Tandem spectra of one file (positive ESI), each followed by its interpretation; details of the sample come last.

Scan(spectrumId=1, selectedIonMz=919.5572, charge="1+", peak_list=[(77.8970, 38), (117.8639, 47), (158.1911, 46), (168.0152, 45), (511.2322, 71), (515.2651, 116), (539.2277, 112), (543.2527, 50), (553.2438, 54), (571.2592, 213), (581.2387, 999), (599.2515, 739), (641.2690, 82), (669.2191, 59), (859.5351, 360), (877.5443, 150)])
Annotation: Ion formula probably C55H75N4O8+. Confidence 0.63. tR 12.0 min.
Annotated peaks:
877.5443: C53H73N4O7+
859.5351: C53H71N4O6+
599.2515: C33H35N4O7+
581.2387: C33H33N4O6+
571.2592: C37H35N2O4+
553.2438: C32H33N4O5+
543.2527: C37H35O4+
539.2277: C31H31N4O5+
158.1911: C10H24N+

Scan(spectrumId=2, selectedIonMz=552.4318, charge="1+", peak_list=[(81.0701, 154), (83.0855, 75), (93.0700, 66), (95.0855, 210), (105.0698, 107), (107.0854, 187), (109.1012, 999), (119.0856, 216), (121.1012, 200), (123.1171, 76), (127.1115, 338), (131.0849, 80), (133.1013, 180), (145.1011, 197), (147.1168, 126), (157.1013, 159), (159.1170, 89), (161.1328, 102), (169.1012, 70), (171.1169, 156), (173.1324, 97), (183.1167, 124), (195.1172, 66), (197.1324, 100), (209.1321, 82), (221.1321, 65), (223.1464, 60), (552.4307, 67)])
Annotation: Small ions: 173.1324 C13H17+, 171.1169 C13H15+, 169.1012 C13H13+, 161.1328 C12H17+, 159.1170 C12H15+, 157.1013 C12H13+, 147.1168 C11H15+, 145.1011 C11H13+, 133.1013 C10H13+, 131.0849 C10H11+, 123.1171 C9H15+, 121.1012 C9H13+, 119.0856 C9H11+, 109.1012 C8H13+, 107.0854 C8H11+, 105.0698 C8H9+, 95.0855 C7H11+, 93.0700 C7H9+, 83.0855 C6H11+, 81.0701 C6H9+. No confident formula. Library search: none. tR 12.0 min.

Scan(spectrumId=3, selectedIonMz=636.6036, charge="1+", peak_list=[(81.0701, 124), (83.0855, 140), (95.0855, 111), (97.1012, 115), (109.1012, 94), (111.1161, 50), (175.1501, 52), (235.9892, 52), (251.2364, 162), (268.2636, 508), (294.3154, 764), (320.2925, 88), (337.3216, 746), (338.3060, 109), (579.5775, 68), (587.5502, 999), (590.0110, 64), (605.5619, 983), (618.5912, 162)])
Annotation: Mass differences fit H2O to 618.5912, CH5N to 605.5619. Tentative formulas, best first: C39H78N3O3+ (score 0.86, explains 89%). Top candidate: [M+H]+ of C39H77N3O3. Under C39H78N3O3+: fragments: 618.5912 C39H76N3O2+, 605.5619 C38H73N2O3+, 587.5502 C38H71N2O2+, 338.3060 C21H40NO2+, 337.3216 C21H41N2O+, 320.2925 C16H38N3O3+, 294.3154 C20H40N+, 268.2636 C17H34NO+, 251.2364 C17H31O+, 111.1161 C8H15+, 109.1012 C8H13+, 97.1012 C7H13+, 95.0855 C7H11+, 83.0855 C6H11+, 81.0701 C6H9+. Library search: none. tR 12.0 min.

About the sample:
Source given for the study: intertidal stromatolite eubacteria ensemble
Instrument: Q Exactive
Preparation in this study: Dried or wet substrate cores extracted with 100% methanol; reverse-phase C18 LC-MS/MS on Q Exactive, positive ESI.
This injection: extract: methanol (100%); material: stromatolite substrate core; method: C18 reverse phase, positive ESI, Q Exactive; core depth: middle; setting: Lower of pool; time: day 1
Title: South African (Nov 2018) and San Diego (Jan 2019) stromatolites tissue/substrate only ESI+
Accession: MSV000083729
